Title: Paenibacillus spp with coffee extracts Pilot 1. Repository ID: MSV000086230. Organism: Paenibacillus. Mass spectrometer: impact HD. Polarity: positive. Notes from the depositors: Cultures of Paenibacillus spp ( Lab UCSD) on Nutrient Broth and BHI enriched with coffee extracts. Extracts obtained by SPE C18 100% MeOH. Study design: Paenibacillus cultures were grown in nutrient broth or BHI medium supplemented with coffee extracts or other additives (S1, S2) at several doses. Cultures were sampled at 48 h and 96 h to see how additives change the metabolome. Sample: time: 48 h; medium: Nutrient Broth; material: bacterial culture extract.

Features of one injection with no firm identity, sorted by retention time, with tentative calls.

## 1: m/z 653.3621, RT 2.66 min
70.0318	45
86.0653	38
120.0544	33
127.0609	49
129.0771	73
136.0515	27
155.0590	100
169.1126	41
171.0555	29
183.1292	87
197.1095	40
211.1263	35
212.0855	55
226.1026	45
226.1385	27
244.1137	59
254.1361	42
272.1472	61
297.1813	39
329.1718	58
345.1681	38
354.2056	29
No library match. No formula scored well.

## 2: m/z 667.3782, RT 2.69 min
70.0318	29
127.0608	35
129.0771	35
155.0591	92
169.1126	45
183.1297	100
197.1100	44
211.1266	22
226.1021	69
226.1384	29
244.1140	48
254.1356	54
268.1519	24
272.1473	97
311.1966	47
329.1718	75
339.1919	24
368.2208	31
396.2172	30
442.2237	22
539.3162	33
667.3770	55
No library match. No formula scored well.

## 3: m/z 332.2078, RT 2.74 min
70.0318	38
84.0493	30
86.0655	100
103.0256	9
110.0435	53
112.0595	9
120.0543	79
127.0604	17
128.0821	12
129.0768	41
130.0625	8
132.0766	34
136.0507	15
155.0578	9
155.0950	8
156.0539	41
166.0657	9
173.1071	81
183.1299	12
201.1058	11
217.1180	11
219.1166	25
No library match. No formula scored well. Low-mass fragments fit 173.1071 C11H13N2+.

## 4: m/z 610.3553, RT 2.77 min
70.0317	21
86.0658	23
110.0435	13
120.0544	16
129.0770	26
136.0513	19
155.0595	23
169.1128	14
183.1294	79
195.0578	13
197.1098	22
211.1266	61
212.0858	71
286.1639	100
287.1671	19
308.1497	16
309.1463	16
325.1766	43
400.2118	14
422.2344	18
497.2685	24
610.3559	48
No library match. No formula scored well.

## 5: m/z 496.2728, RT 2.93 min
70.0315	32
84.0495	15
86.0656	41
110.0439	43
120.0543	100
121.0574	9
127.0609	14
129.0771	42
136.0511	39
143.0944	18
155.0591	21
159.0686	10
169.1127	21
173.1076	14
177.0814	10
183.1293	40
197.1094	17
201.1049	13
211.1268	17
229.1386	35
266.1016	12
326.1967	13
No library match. No formula scored well. Low-mass fragments fit 173.1076 C11H13N2+.

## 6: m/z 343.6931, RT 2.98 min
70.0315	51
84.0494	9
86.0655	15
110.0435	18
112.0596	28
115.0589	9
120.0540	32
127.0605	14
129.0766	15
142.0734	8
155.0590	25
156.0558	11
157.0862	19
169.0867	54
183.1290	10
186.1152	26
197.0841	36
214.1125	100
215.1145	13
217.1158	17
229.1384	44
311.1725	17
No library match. No formula scored well.

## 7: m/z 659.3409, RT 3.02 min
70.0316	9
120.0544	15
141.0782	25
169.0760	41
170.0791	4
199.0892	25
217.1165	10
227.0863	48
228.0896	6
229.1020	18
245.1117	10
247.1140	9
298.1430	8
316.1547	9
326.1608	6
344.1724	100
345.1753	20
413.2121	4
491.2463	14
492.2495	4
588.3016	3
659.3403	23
Best ion formula, uncertain: C32H47N6O9+. This spectrum alone may not be enough to confirm it. (p = 0.67).
Candidates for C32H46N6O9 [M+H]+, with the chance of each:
  CC(N)C(=O)N1CCCC1C(=O)NC(Cc1ccccc1)C(=O)N1CCCC1C(=O)NC(CCC(=O)O)C(=O)NC(C(=O)O)C(C)C (in silico) 15%
  something else 85%
Fragment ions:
  169.0760 = C11H9N2+
  247.1140 = C7H15N6O4+
  298.1430 = C18H20NO3+
  344.1724 = C17H22N5O3+
  491.2463 = C19H35N6O9+
  659.3403 = C32H47N6O9+ (precursor)

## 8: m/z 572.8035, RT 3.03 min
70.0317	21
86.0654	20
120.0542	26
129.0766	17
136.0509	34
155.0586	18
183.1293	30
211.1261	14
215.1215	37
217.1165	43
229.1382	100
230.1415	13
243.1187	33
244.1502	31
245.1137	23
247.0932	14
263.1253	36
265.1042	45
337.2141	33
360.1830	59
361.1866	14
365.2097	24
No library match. No formula scored well.

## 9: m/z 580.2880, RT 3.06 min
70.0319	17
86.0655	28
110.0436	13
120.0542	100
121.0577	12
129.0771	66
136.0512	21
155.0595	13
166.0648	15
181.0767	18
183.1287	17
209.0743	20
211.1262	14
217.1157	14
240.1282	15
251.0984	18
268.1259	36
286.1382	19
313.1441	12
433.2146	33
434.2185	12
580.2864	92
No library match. No formula scored well.

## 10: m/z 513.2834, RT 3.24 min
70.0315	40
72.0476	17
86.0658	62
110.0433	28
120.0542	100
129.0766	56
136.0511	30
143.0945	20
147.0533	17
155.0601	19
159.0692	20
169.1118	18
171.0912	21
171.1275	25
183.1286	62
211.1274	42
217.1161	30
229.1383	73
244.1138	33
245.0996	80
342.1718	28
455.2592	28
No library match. No formula scored well. Low-mass fragments fit 171.0912 C11H11N2+.

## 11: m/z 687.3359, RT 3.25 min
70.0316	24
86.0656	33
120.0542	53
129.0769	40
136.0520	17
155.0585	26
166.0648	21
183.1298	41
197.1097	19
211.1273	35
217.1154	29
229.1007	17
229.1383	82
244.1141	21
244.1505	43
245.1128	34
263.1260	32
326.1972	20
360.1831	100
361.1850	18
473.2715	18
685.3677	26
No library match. No formula scored well.

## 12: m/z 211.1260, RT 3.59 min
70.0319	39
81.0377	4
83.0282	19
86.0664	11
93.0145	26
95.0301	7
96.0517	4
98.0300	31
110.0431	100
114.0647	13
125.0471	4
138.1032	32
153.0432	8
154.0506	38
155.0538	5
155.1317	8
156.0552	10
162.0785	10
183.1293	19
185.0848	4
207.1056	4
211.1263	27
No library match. No formula scored well.

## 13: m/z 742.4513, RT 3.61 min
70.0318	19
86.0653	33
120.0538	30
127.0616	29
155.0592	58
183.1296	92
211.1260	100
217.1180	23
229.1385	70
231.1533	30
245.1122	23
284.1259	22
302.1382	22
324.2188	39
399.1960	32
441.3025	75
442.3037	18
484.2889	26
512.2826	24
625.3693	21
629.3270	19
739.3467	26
Best ion formula, uncertain: C38H60N7O8+. This spectrum alone may not be enough to confirm it.

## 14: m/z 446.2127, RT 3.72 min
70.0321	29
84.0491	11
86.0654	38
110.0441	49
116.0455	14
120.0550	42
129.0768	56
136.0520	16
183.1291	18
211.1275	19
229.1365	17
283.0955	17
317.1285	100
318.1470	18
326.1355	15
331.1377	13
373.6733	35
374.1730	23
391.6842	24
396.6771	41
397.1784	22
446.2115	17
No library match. No formula scored well.

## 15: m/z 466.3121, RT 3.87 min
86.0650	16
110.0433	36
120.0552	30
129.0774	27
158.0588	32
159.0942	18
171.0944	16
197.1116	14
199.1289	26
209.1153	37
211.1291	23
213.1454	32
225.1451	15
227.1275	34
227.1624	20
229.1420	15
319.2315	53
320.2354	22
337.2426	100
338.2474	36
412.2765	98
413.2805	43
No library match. No formula scored well.

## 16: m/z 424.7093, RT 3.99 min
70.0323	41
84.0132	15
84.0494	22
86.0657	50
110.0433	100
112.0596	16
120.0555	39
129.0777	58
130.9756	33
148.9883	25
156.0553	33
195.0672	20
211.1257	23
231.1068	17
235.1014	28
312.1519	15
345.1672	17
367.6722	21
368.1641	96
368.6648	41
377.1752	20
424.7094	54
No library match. No formula scored well. Low-mass fragments fit 156.0553 C9H6N3+.

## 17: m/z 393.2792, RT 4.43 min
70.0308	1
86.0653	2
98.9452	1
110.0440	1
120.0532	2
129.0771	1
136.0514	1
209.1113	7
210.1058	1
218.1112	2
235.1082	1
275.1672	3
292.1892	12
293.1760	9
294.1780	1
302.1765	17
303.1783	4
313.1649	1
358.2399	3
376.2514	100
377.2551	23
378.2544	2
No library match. Formula candidates: C19H41N2O4S+ (score 0.58, explains 45%). Top candidate: [M+H]+ of C19H40N2O4S. Assuming C19H41N2O4S+: assigned ions: 376.2514 C19H38NO4S+, 209.1113 C11H17N2S+. Losses from the precursor: NH3 to 376.2514.

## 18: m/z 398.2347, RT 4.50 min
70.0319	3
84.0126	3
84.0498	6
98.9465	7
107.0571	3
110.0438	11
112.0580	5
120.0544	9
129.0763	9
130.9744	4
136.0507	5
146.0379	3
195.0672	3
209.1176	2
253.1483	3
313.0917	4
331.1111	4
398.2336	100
Best ion formula, uncertain: C24H32NO4+. This scan alone may not settle the call.

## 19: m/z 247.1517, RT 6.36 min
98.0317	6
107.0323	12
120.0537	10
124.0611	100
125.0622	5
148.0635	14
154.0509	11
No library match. No formula scored well.

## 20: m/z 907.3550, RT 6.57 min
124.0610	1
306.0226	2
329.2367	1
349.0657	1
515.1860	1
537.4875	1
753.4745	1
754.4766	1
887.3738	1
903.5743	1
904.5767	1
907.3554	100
Best ion formula, uncertain: C42H60NaO20+. This scan alone may not settle the call.

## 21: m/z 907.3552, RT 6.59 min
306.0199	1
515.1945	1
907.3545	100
Best ion formula, uncertain: C42H60NaO20+. This scan alone may not settle the call. (p = 0.70)

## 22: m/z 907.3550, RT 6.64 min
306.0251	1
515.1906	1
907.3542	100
Best ion formula, uncertain: C42H60NaO20+. This scan alone may not settle the call. (p = 0.69)
